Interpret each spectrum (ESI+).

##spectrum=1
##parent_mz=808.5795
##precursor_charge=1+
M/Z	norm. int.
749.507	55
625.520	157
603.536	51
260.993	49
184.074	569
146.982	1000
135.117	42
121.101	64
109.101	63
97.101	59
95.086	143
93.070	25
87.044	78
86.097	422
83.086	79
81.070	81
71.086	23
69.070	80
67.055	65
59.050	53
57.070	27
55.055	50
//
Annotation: Ion formula probably C44H84NNaO8P+. RT 442 s.
Fragment ions: 55.055 C4H7+; 59.050 C3H7O+; 67.055 C5H7+; 69.070 C5H9+; 81.070 C6H9+; 83.086 C6H11+; 86.097 C5H12N+; 87.044 C4H7O2+; 95.086 C7H11+; 97.101 C7H13+; 109.101 C8H13+; 135.117 C10H15+; 146.982 C2H5NaO4P+; 603.536 C39H71O4+; 749.507 C41H75NaO8P+ (C3H9N lost)

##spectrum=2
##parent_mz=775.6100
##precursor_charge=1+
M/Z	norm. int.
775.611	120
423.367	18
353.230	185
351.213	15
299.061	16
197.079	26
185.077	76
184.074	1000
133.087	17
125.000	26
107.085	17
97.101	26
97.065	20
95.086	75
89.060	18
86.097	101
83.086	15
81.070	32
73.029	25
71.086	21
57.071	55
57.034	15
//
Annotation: Small ions: 95.086 C7H11+, 86.097 C5H12N+, 57.071 C4H9+. No confident formula. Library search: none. RT 447 s.

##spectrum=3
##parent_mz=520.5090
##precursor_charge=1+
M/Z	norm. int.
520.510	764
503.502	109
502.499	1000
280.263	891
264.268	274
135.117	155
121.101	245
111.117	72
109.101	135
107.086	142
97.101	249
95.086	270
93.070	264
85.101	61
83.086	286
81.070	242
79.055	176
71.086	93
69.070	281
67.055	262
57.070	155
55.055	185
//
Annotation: Ion C34H66NO2+, likely [M+H-H2O]+ of C34H67NO3; structure open. RT 451 s.
Fragment ions: 55.055 C4H7+; 57.070 C4H9+; 67.055 C5H7+; 69.070 C5H9+; 71.086 C5H11+; 79.055 C6H7+; 81.070 C6H9+; 83.086 C6H11+; 85.101 C6H13+; 93.070 C7H9+; 95.086 C7H11+; 97.101 C7H13+; 107.086 C8H11+; 109.101 C8H13+; 111.117 C8H15+; 135.117 C10H15+; 264.268 C18H34N+; 280.263 C18H34NO+; 502.499 C34H64NO+ (H2O lost); 520.510 C34H66NO2+ (precursor)

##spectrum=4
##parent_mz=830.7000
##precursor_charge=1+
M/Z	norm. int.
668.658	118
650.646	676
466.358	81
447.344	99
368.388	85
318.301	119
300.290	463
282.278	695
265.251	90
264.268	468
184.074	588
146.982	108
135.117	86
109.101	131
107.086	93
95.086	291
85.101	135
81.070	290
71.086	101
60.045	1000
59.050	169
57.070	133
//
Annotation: Small ions: 135.117 C10H15+, 109.101 C8H13+, 107.086 C8H11+, 95.086 C7H11+, 85.101 C6H13+, 81.070 C6H9+, 71.086 C5H11+, 60.045 C2H6NO+, 59.050 C3H7O+, 57.070 C4H9+. No confident formula. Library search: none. RT 438 s.

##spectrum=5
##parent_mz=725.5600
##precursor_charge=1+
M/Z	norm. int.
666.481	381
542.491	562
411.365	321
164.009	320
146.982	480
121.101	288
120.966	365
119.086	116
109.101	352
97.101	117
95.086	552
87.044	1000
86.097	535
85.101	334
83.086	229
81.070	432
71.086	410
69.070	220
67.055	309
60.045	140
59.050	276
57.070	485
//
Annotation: Small ions: 119.086 C9H11+, 109.101 C8H13+, 97.101 C7H13+, 95.086 C7H11+, 87.044 C4H7O2+, 86.097 C5H12N+, 85.101 C6H13+, 83.086 C6H11+, 81.070 C6H9+, 71.086 C5H11+, 69.070 C5H9+, 67.055 C5H7+, 60.045 C2H6NO+, 59.050 C3H7O+, 57.070 C4H9+. Commonly read as 86.097 (leucine or isoleucine immonium), though other structures fit. No confident formula. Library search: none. RT 445 s.

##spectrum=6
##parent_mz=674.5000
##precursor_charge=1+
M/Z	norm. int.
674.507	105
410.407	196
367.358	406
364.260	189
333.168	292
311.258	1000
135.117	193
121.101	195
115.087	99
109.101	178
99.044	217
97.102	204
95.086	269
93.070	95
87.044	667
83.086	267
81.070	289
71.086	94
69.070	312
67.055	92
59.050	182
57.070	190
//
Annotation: Ion formula probably C38H69NNaO7+. This ion alone may not settle the call. RT 436 s.
Fragment ions: 57.070 C4H9+; 59.050 C3H7O+; 67.055 C5H7+; 69.070 C5H9+; 71.086 C5H11+; 81.070 C6H9+; 83.086 C6H11+; 87.044 C4H7O2+; 93.070 C7H9+; 95.086 C7H11+; 97.102 C7H13+; 99.044 C5H7O2+; 109.101 C8H13+; 135.117 C10H15+; 311.258 C19H35O3+; 333.168 C17H26NaO5+; 367.358 C24H47O2+

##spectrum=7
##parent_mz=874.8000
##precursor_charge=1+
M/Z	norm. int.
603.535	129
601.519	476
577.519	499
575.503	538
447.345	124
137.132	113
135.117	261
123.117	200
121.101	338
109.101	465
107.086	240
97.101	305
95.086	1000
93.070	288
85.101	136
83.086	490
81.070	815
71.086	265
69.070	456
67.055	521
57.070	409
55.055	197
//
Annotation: Small ions: 137.132 C10H17+, 135.117 C10H15+, 123.117 C9H15+, 109.101 C8H13+, 107.086 C8H11+, 97.101 C7H13+, 95.086 C7H11+, 93.070 C7H9+, 85.101 C6H13+, 83.086 C6H11+, 81.070 C6H9+, 71.086 C5H11+, 69.070 C5H9+, 67.055 C5H7+, 57.070 C4H9+, 55.055 C4H7+. No confident formula. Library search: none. RT 446 s.

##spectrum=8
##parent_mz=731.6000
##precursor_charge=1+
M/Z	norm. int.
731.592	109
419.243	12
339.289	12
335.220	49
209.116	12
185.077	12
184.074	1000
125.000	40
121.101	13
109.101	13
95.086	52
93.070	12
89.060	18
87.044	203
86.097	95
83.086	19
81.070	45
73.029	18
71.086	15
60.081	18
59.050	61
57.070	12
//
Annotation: Small ions: 95.086 C7H11+, 87.044 C4H7O2+, 86.097 C5H12N+, 59.050 C3H7O+. No confident formula. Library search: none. RT 447 s.

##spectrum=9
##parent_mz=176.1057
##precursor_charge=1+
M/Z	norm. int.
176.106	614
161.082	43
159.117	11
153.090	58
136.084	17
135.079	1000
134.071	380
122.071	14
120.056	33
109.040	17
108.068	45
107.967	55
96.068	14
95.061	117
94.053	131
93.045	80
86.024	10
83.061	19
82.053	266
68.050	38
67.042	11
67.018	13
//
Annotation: Small ions: 134.071 C7H8N3+. No confident formula. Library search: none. RT 450 s.

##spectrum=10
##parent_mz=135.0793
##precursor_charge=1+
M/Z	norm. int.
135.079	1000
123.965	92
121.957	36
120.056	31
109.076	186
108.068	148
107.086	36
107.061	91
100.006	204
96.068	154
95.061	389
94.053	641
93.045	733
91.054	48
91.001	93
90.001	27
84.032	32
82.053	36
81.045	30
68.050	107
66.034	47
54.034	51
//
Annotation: Precursor loses HCN to 108.068. Small ions: 107.061 C6H7N2+, 95.061 C5H7N2+, 93.045 C5H5N2+, 91.054 C7H7+, 68.050 C4H6N+, 66.034 C4H4N+. No confident formula. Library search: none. RT 448 s.

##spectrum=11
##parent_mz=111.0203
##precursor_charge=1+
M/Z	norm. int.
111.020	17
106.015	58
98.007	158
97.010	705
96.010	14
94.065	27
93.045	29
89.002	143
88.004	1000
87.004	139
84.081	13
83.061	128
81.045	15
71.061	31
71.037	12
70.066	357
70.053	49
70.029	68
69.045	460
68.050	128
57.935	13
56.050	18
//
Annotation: No confident formula. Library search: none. RT 441 s.

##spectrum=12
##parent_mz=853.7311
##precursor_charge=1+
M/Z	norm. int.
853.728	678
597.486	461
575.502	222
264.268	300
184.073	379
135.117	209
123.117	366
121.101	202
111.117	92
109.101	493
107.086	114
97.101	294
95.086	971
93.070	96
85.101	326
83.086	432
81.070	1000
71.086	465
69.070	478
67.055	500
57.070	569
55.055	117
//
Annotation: Small ions: 135.117 C10H15+, 123.117 C9H15+, 111.117 C8H15+, 109.101 C8H13+, 107.086 C8H11+, 97.101 C7H13+, 95.086 C7H11+, 93.070 C7H9+, 85.101 C6H13+, 83.086 C6H11+, 81.070 C6H9+, 71.086 C5H11+, 69.070 C5H9+, 67.055 C5H7+, 57.070 C4H9+, 55.055 C4H7+. No confident formula. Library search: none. RT 446 s.

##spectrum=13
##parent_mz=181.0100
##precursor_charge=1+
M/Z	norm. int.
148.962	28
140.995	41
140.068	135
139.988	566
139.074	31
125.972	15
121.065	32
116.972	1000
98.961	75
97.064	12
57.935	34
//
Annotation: Reads as inorganic or metal-containing ion. RT 446 s.

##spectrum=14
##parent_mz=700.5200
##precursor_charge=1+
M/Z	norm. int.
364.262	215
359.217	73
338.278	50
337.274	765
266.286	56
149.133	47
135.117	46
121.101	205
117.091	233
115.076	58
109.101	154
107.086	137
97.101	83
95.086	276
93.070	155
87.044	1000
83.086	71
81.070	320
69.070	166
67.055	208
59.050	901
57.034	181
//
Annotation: Small ions: 117.091 C6H13O2+, 115.076 C6H11O2+, 109.101 C8H13+, 107.086 C8H11+, 97.101 C7H13+, 95.086 C7H11+, 93.070 C7H9+, 87.044 C4H7O2+, 83.086 C6H11+, 81.070 C6H9+, 69.070 C5H9+, 67.055 C5H7+, 59.050 C3H7O+, 57.034 C3H5O+. Candidate ion formulas, none certain: C35H74NO12+ (score 0.23, explains 95%). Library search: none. RT 449 s.

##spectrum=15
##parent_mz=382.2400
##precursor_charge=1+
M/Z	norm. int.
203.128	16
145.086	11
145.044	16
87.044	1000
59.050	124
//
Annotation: Small ions: 87.044 C4H7O2+, 59.050 C3H7O+. Candidate ion formulas, none certain: C21H36NO3S+ (score 0.37, explains 85%). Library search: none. RT 441 s.

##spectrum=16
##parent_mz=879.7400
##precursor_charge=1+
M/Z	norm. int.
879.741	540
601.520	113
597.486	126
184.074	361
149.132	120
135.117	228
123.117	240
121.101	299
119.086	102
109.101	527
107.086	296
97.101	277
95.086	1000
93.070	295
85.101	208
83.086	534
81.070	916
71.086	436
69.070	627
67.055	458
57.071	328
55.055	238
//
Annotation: Small ions: 149.132 C11H17+, 135.117 C10H15+, 123.117 C9H15+, 119.086 C9H11+, 109.101 C8H13+, 107.086 C8H11+, 97.101 C7H13+, 95.086 C7H11+, 93.070 C7H9+, 85.101 C6H13+, 83.086 C6H11+, 81.070 C6H9+, 71.086 C5H11+, 69.070 C5H9+, 67.055 C5H7+, 57.071 C4H9+, 55.055 C4H7+. No confident formula. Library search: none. RT 448 s.

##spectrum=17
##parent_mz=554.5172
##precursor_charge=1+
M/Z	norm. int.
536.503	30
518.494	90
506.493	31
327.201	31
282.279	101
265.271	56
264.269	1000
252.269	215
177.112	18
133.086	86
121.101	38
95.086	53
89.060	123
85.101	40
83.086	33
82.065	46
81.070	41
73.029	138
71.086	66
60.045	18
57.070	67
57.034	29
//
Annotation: Ion C34H68NO4+, likely [M+H]+ of C34H67NO4; structure open. RT 437 s.
Fragment ions: 57.070 C4H9+; 71.086 C5H11+; 73.029 C3H5O2+; 81.070 C6H9+; 82.065 C5H8N+; 95.086 C7H11+; 252.269 C17H34N+; 264.269 C18H34N+; 282.279 C18H36NO+; 518.494 C34H64NO2+ (2 H2O lost)

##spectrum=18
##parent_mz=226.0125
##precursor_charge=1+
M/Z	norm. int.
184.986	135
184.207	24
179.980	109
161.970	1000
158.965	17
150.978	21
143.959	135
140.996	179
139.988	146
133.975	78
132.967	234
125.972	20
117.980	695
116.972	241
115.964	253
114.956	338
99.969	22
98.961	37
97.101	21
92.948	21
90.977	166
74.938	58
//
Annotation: Reads as inorganic or metal-containing ion. RT 444 s.

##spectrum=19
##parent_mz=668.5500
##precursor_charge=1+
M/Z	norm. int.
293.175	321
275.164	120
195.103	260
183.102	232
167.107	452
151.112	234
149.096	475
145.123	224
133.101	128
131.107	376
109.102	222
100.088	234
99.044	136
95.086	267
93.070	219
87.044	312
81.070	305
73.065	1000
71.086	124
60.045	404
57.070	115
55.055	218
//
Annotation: Small ions: 151.112 C10H15O+, 149.096 C10H13O+, 145.123 C8H17O2+, 131.107 C7H15O2+, 109.102 C8H13+, 99.044 C5H7O2+, 95.086 C7H11+, 93.070 C7H9+, 87.044 C4H7O2+, 81.070 C6H9+, 73.065 C4H9O+, 71.086 C5H11+, 60.045 C2H6NO+, 57.070 C4H9+, 55.055 C4H7+. No confident formula. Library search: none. RT 436 s.

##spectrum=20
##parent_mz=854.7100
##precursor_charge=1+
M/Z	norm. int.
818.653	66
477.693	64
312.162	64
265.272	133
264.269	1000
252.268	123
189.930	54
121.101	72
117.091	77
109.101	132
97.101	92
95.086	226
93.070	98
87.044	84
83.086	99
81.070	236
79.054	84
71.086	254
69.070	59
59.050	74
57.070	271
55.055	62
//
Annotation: Small ions: 109.101 C8H13+, 97.101 C7H13+, 95.086 C7H11+, 93.070 C7H9+, 87.044 C4H7O2+, 83.086 C6H11+, 81.070 C6H9+, 79.054 C6H7+, 71.086 C5H11+, 69.070 C5H9+, 59.050 C3H7O+, 57.070 C4H9+, 55.055 C4H7+. No confident formula. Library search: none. RT 443 s.

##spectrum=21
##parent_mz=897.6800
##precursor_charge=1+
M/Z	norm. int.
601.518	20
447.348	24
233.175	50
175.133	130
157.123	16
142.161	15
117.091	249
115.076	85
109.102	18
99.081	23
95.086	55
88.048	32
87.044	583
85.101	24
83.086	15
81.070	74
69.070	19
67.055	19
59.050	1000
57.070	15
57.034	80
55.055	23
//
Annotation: Small ions: 117.091 C6H13O2+, 115.076 C6H11O2+, 95.086 C7H11+, 87.044 C4H7O2+, 81.070 C6H9+, 59.050 C3H7O+, 57.034 C3H5O+. No confident formula. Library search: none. RT 442 s.

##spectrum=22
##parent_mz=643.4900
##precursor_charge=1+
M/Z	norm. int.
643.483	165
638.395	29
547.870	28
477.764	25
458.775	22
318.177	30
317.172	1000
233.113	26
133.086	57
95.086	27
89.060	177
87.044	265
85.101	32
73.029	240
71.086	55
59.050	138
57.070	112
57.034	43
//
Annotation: Small ions: 89.060 C4H9O2+, 87.044 C4H7O2+, 73.029 C3H5O2+, 71.086 C5H11+, 59.050 C3H7O+, 57.070 C4H9+. Commonly read as 89.060 (polyethylene glycol unit), though other structures fit. Candidate ion formulas, none certain: C35H67N2O8+ (score 0.32, explains 84%); C38H68NaO6+ (score 0.11, explains 81%). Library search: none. RT 444 s.

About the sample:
Sample origin: Homo sapiens
Acquired on: Q Exactive
Sample metadata: material: vagina; method: C18 positive ESI, Q Exactive; clinical group: healthy; extract: ethanol-water (9:1)
Project: Amerindians UrbanizationGradient
Repository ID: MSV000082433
